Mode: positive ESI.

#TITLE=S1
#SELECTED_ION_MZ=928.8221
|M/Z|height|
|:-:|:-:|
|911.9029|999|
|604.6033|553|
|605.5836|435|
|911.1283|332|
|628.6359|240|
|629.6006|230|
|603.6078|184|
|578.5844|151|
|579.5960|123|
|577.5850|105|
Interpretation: Ion formula probably C59H108NO6+. What was isolated is the M+2 isotope of that ion. tR 1667 s.

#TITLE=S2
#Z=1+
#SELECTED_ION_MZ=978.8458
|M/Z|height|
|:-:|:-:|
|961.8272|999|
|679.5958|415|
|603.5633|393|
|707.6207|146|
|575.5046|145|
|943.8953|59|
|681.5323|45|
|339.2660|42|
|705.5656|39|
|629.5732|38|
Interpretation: Ion formula C63H112NO6+; adduct and structure open. This scan alone may not settle the call. tR 1668 s.

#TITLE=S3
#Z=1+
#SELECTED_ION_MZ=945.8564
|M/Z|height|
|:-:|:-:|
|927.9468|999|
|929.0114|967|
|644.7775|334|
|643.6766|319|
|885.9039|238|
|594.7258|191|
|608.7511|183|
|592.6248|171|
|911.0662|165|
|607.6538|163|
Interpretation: Ion formula probably C59H113N2O6+. Another ion of the same compound would help confirm this. tR 1703 s.

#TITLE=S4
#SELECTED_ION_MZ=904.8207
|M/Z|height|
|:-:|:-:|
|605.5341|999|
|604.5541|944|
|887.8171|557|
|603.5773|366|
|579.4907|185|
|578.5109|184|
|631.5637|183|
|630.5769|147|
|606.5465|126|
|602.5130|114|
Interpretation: Ion formula C57H108NO6+; adduct and structure open. What was isolated is the M+2 isotope of that ion. tR 1683 s.

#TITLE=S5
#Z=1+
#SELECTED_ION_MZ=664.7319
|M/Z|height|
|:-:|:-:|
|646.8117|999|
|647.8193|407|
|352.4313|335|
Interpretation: Reads as inorganic or metal-containing ion. tR 1695 s.

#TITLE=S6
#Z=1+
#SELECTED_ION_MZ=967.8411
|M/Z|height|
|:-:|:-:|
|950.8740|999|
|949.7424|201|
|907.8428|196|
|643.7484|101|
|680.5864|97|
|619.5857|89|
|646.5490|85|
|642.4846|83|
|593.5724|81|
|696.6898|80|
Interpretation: Ion formula probably C61H111N2O6+. Another ion of the same compound would help confirm this. tR 1668 s.

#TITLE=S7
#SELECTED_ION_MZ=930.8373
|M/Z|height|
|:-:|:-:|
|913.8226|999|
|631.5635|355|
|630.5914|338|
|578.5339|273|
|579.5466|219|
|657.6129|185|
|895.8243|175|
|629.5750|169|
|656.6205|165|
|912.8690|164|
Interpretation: Ion formula probably C59H110NO6+. What was isolated is the M+2 isotope of that ion. tR 1688 s.

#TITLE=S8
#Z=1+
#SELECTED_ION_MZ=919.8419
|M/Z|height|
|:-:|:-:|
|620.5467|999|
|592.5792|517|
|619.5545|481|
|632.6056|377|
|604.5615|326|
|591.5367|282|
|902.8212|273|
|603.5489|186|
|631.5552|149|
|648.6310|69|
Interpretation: Ion formula probably C57H111N2O6+. Another ion of the same compound would help confirm this. tR 1707 s.
Peaks: 619.5545 C39H73NO4+•; 620.5467 C38H72N2O4+•; 631.5552 C40H73NO4+•

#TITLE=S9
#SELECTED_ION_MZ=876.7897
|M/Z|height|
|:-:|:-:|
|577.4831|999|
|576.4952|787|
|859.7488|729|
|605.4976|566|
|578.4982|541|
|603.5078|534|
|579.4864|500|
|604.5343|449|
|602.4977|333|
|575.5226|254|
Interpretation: Ion formula probably C55H104NO6+. What was isolated is the M+2 isotope of that ion. tR 1658 s.

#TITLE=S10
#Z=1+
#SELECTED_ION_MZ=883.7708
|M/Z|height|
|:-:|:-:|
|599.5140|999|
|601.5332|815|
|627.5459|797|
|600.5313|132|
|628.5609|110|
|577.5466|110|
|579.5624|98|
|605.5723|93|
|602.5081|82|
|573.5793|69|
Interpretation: Ion formula probably C55H104NaO6+. This scan alone may not settle the call. tR 1707 s.

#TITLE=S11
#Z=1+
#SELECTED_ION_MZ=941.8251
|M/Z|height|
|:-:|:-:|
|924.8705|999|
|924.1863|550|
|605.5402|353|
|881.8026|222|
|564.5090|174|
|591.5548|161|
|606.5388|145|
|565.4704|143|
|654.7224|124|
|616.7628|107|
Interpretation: Ion formula probably C59H109N2O6+. Another ion of the same compound would help confirm this. tR 1661 s.

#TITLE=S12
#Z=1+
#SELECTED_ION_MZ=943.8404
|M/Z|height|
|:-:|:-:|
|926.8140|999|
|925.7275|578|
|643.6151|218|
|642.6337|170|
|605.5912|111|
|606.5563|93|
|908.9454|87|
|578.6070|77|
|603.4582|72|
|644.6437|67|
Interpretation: Ion formula probably C59H111N2O6+. Another ion of the same compound would help confirm this. tR 1677 s.
Peaks: 605.5912 C43H75N+•; 643.6151 C42H79N2O2+; 926.8140 C59H108NO6+

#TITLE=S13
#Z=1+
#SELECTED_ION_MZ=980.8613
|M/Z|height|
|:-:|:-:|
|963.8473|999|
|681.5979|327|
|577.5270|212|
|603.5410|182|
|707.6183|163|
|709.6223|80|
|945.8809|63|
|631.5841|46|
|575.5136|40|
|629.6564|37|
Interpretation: Ion formula probably C63H114NO6+. tR 1690 s.

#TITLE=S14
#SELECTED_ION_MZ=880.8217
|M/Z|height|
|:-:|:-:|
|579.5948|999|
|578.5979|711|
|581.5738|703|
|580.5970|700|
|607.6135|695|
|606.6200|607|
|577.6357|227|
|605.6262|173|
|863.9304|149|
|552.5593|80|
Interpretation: Ion formula probably C55H108NO6+. What was isolated is the M+2 isotope of that ion. tR 1705 s.

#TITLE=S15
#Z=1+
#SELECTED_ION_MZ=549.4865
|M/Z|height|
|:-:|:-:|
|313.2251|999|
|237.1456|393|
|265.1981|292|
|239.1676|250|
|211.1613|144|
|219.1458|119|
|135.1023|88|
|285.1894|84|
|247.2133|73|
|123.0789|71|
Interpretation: Ion formula C35H65O4+; adduct and structure open. This scan alone may not settle the call. Much of the strong signal is not assigned to this ion. tR 1654 s.

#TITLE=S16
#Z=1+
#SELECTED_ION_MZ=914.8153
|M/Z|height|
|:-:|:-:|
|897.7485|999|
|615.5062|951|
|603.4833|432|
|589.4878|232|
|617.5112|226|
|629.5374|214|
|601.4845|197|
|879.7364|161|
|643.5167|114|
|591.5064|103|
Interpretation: Ion formula probably C58H108NO6+. Much of the strong signal is not assigned to this ion. tR 1670 s.

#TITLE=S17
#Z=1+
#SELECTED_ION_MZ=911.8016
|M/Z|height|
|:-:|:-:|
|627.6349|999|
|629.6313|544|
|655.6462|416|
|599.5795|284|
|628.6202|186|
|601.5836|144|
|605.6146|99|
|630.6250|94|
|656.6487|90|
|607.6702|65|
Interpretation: Ion formula C57H108NaO6+; adduct and structure open. This scan alone may not settle the call. tR 1730 s.

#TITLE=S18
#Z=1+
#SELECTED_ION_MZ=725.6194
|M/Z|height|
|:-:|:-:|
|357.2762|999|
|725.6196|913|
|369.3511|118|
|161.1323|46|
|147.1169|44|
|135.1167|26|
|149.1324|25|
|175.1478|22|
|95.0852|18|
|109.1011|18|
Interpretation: Tentatively the lipid CE 22:3 (C49H82O2, [M+Na]+). tR 1734 s.
Peaks: 147.1169 C11H15+; 161.1323 C12H17+; 357.2762 C22H38NaO2+; 369.3511 C27H45+; 725.6196 C49H82NaO2+ precursor

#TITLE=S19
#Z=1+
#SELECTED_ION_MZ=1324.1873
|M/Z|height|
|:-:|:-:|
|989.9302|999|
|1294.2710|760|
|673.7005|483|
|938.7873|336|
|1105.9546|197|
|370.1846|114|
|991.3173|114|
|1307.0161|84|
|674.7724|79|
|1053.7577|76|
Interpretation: Ion formula probably C90H156NaO4+. Another ion of the same compound would help confirm this. tR 1728 s.

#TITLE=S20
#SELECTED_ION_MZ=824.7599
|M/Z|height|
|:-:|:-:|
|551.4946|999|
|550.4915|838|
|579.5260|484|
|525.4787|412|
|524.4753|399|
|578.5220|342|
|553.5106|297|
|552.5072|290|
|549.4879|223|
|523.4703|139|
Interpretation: Ion formula probably C51H100NO6+. What was isolated is the M+2 isotope of that ion. tR 1650 s.

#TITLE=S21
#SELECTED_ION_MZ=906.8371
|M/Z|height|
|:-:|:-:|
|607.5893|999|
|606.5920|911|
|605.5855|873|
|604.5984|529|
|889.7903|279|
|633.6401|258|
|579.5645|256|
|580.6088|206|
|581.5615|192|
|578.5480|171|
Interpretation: Ion formula probably C57H110NO6+. What was isolated is the M+2 isotope of that ion. tR 1713 s.

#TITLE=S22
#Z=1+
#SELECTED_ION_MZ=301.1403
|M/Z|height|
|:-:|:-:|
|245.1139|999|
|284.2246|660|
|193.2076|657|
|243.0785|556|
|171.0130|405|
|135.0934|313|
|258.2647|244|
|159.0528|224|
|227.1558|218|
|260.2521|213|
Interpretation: Ion formula probably C16H22NaO4+. tR 1733 s.

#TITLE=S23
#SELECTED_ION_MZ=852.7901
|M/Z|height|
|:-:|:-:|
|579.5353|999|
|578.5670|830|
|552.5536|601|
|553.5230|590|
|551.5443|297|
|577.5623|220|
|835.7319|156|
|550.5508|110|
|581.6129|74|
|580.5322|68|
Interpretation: Ion formula probably C53H104NO6+. What was isolated is the M+2 isotope of that ion. tR 1679 s.

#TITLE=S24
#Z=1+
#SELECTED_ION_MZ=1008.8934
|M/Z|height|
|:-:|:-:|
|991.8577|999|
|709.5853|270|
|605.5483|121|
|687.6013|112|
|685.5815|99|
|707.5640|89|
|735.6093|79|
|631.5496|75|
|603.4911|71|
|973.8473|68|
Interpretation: Ion formula C65H118NO6+; adduct and structure open. tR 1719 s.

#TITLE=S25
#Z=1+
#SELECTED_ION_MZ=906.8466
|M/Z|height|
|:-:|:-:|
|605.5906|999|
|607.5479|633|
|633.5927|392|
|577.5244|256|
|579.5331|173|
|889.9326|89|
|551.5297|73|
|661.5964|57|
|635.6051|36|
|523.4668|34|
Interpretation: Ion formula probably C57H112NO6+. tR 1730 s.

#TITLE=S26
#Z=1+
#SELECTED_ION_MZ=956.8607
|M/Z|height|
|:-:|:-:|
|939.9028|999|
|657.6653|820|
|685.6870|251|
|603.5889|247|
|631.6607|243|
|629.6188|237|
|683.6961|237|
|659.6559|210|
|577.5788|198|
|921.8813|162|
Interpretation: Ion formula probably C61H114NO6+. This scan alone may not settle the call. tR 1707 s.

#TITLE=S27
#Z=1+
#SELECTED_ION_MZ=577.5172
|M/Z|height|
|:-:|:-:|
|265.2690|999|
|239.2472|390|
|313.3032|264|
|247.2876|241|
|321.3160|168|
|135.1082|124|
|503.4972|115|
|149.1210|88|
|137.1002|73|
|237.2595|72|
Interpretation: Ion formula C37H69O4+; adduct and structure open. This scan alone may not settle the call. tR 1679 s.

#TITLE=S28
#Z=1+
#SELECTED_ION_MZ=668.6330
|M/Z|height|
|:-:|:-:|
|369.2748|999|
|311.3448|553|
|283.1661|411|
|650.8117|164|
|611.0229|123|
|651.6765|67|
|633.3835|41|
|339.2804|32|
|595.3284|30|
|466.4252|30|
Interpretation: Ion formula C45H82NO2+; adduct and structure open. This scan alone may not settle the call. Much of the strong signal is not assigned to this ion. tR 1728 s.

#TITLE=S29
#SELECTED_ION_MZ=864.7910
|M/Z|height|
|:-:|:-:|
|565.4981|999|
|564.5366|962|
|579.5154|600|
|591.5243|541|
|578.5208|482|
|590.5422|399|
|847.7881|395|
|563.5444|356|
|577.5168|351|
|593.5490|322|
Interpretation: Ion formula C54H104NO6+; adduct and structure open. What was isolated is the M+2 isotope of that ion. tR 1665 s.

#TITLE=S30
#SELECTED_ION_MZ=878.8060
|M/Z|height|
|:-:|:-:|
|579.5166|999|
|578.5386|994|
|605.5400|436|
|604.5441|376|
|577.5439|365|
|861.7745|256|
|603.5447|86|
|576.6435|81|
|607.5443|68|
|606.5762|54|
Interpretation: Ion formula C55H106NO6+; adduct and structure open. What was isolated is the M+2 isotope of that ion. tR 1676 s.

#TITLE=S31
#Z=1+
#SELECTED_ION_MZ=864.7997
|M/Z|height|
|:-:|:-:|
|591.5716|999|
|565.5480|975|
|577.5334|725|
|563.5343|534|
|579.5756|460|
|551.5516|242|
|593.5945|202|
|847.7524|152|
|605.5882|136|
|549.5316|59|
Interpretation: Ion formula C54H106NO6+; adduct and structure open. This scan alone may not settle the call. tR 1697 s.

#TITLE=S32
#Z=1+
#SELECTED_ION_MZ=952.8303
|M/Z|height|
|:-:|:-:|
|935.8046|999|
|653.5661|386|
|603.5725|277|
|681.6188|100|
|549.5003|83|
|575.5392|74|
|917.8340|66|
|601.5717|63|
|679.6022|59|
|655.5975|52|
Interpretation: Ion formula probably C61H110NO6+. tR 1665 s.
Peaks: 575.5392 C38H71O3+; 601.5717 C44H73+; 603.5725 C40H75O3+; 679.6022 C46H79O3+; 681.6188 C46H81O3+; 935.8046 C61H107O6+

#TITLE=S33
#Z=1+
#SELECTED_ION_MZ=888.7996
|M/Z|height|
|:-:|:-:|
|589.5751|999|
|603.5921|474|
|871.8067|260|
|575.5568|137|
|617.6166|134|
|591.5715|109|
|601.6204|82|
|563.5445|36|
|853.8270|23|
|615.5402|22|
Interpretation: Ion formula probably C56H106NO6+. tR 1663 s.

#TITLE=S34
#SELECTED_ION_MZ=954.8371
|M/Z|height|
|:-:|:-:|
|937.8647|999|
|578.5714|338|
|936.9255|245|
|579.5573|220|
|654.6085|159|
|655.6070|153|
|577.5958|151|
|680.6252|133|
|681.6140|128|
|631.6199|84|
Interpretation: Ion formula C61H110NO6+; adduct and structure open. What was isolated is the M+2 isotope of that ion. tR 1673 s.

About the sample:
Species: Homo sapiens
Instrument: LTQ Orbitrap Velos
Time: 24 h post infection
Material: cultured cells (lipid extract)
Strain: Huh7 cell line
Method: positive ion mode lipidomics, LC-MS/MS
Treatment: mock infection
Dataset: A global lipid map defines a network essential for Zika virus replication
